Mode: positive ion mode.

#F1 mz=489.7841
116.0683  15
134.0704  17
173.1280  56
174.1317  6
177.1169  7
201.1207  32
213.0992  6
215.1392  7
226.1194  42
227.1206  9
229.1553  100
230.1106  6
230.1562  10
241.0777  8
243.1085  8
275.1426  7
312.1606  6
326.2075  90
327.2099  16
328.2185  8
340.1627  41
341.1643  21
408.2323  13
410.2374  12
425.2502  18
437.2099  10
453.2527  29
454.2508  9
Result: No confident formula. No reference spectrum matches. RT 3.7 min.

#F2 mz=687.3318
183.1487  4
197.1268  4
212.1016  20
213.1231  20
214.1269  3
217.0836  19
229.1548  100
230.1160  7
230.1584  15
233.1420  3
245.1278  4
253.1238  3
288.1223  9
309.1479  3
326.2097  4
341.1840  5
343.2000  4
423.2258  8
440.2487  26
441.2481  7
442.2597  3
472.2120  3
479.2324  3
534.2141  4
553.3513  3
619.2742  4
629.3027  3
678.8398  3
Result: No confident formula. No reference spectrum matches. RT 3.8 min.

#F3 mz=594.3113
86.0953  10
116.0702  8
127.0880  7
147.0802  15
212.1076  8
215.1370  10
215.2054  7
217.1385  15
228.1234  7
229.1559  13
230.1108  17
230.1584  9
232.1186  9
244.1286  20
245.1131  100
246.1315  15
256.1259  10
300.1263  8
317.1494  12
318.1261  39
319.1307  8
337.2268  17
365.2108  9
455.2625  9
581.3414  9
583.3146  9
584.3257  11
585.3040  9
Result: Small ions: 127.0880 C6H11N2O+, 116.0702 C5H10NO2+, 86.0953 C5H12N+. No confident formula. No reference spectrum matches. RT 3.8 min.

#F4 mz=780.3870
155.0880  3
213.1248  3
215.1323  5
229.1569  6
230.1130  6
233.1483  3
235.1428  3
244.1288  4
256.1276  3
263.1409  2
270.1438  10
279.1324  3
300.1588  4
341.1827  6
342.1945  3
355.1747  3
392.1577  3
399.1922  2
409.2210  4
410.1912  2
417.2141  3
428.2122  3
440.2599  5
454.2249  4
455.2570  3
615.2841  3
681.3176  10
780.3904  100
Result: Ion C37H55N7NaO10+, likely [M+Na]+ of C37H55N7O10; structure open. This ion alone may not settle the call. (p = 0.81). RT 3.7 min.

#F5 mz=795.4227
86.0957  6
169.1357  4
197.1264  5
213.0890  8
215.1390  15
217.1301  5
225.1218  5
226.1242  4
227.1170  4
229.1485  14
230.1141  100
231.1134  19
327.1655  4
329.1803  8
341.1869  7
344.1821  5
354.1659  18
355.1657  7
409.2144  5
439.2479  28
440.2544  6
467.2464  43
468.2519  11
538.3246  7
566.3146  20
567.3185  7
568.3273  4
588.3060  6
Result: Ion C36H59N8O12+, likely [M+H]+ of C36H58N8O12; structure open. (p = 0.75). RT 3.7 min.
Candidates for C36H58N8O12 [M+H]+, with the chance of each: CCC(C)C(NC(=O)C(CCC(=O)O)NC(=O)C(CC(C)C)NC(=O)C1CCC(=O)N1)C(=O)NC(C(=O)N1CCCC1C(=O)NC(CC(N)=O)C(=O)O)C(C)C (in silico) 0.08; CCC(C)C(NC(=O)C1CCC(=O)N1)C(=O)NC(CCC(=O)O)C(=O)NC(C(=O)NC(C(=O)N1CCCC1C(=O)NC(CC(N)=O)C(=O)O)C(C)C)C(C)CC (in silico) 0.03; other 0.89
Assigned peaks: 86.0957: C5H12N+; 215.1390: C10H19N2O3+; 217.1301: C8H17N4O3+

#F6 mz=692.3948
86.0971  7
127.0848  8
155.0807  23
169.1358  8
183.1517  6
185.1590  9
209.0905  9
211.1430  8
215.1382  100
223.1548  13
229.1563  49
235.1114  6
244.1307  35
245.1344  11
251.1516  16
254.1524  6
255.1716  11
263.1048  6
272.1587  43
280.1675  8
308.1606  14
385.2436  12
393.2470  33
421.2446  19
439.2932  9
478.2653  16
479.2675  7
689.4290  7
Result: Small ions: 86.0971 C5H12N+. No confident formula. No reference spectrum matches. RT 3.7 min.

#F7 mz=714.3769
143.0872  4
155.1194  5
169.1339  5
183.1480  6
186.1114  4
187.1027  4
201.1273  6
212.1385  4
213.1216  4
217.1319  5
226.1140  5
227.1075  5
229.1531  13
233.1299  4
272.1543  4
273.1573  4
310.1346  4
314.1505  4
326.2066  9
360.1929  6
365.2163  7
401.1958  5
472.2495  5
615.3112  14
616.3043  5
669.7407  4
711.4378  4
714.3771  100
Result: Small ions: 155.1194 C8H15N2O+. No confident formula. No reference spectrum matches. RT 3.7 min.

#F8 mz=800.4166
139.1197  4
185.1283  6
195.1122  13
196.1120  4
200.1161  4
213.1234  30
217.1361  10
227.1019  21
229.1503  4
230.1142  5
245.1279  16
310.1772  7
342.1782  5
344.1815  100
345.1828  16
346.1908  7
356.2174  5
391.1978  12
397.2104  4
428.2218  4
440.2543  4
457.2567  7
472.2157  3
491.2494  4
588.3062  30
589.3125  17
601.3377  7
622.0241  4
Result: Ion C39H58N7O11+, likely [M+H]+ of C39H57N7O11; structure open. Likely class: Carboxylic acids and derivatives. (p = 0.88). RT 3.8 min.
Assigned peaks: 185.1283: C9H17N2O2+; 195.1122: C10H15N2O2+; 213.1234: C10H17N2O3+; 245.1279: C14H17N2O2+

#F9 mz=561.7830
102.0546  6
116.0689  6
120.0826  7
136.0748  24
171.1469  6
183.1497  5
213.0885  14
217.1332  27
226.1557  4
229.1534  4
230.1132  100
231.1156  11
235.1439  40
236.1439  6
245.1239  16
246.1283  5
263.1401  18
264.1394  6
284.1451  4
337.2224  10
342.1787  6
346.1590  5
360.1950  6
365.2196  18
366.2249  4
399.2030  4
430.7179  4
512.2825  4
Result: Small ions: 116.0689 C5H10NO2+, 102.0546 C4H8NO2+. No confident formula. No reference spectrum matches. RT 3.8 min.

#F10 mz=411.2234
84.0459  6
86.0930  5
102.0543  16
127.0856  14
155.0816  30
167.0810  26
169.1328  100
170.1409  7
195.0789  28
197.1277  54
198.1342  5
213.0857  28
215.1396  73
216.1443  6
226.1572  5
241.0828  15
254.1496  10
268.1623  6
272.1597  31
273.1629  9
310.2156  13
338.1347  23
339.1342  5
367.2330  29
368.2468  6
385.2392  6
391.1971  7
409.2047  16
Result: Neutral losses: CO2 to 367.2330. Small ions: 102.0543 C4H8NO2+, 84.0459 C4H6NO+. No confident formula. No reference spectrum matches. RT 3.7 min.

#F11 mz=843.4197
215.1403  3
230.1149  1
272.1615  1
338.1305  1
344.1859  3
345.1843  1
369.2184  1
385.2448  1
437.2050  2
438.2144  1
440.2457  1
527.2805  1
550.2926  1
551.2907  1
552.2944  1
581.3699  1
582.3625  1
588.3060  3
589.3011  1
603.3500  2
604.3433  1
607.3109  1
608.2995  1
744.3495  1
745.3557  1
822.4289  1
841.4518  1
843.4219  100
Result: Ion C38H60N8NaO12+, likely [M+Na]+ of C38H60N8O12; structure open. This ion alone may not settle the call. (p = 0.87). RT 3.7 min.

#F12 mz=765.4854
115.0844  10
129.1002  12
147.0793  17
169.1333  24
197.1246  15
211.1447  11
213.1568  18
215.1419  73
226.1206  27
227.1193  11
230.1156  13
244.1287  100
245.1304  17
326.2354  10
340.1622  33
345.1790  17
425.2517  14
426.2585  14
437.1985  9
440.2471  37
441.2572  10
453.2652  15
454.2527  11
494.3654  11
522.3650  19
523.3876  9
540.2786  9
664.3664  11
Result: Ion C37H65N8O9+, likely [M+H]+ of C37H64N8O9; structure open. (p = 0.85). RT 3.6 min.
Assigned peaks: 147.0793: C10H11O+; 169.1333: C9H17N2O+; 211.1447: C11H19N2O2+; 215.1419: C15H19O+; 540.2786: C23H38N7O8+; 664.3664: C31H50N7O9+

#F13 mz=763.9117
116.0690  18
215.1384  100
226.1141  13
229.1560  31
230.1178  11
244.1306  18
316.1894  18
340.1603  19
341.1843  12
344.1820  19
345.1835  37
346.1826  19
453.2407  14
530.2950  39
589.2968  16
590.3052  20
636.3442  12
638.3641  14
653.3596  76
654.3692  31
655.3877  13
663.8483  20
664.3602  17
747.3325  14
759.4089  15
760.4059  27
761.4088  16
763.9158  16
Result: Small ions: 116.0690 C5H10NO2+. No confident formula. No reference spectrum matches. RT 3.7 min.

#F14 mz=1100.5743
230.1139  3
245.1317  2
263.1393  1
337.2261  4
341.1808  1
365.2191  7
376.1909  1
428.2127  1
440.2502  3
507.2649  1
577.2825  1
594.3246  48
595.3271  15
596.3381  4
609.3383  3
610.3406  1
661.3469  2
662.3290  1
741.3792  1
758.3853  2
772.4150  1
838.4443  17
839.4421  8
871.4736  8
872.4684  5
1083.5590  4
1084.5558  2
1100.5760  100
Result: Composition C55H78N11O13+; not identified further. RT 3.8 min.

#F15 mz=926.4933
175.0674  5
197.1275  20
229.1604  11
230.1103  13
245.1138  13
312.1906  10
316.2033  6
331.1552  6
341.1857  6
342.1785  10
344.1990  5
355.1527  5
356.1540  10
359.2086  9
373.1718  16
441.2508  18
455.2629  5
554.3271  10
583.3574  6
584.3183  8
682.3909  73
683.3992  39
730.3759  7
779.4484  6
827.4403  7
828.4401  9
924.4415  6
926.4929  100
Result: Ion C45H68N9O12+, likely [M+H]+ of C45H67N9O12; structure open. This scan alone may not settle the call. (p = 0.72). RT 3.6 min.
Assigned peaks: 229.1604: C16H21O+; 926.4929: C45H68N9O12+ precursor

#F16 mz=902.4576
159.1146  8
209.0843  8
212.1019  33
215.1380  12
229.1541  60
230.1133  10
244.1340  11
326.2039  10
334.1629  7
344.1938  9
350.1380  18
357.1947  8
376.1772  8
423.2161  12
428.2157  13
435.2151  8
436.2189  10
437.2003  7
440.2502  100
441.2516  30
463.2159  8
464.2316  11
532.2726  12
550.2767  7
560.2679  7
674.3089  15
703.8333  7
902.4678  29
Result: Ion C42H64N9O13+, likely [M+H]+ of C42H63N9O13; structure open. This scan alone may not settle the call. (p = 0.85). RT 3.6 min.
Candidates for C42H63N9O13 [M+H]+, with the chance of each: CCC(C)C(NC(=O)C1CCCN1C(=O)C(CC(N)=O)NC(=O)C1CCCN1C(=O)C(NC(=O)C(CC(=O)O)NC(=O)C(CO)NC(=O)C(N)Cc1ccccc1)C(C)CC)C(=O)O 0.22; other 0.78

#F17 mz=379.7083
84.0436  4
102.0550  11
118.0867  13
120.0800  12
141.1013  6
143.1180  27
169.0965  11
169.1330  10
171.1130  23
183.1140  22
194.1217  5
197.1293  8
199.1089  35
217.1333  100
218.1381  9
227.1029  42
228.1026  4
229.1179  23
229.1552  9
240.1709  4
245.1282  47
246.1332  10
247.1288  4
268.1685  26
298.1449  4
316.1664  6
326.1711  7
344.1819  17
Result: Small ions: 118.0867 C5H12NO2+, 102.0550 C4H8NO2+. No confident formula. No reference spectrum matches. RT 3.6 min.

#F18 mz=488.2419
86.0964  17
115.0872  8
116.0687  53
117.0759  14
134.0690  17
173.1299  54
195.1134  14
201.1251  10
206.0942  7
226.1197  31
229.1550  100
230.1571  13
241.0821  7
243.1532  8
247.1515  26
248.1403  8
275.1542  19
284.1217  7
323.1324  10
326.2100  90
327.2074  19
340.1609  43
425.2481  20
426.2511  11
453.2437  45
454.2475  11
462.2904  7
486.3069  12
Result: Small ions: 116.0687 C5H10NO2+, 115.0872 C5H11N2O+, 86.0964 C5H12N+. No confident formula. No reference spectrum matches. RT 3.8 min.

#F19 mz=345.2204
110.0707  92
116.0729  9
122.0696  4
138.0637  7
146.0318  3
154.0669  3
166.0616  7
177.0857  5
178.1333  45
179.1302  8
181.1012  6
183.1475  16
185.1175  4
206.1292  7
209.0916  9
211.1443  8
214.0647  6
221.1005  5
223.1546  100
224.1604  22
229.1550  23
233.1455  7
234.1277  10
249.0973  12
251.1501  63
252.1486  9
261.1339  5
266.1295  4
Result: Likely magnesium adduct ion: MgC13H34N2O5Na+. (p = 0.51). RT 3.7 min.

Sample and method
Mass spectrometer: maXis
Setting: bioreactor
Time: 6 h
Treatment: Phenalanocholic acid
Dataset: Bile Acid Bioreactor Samples
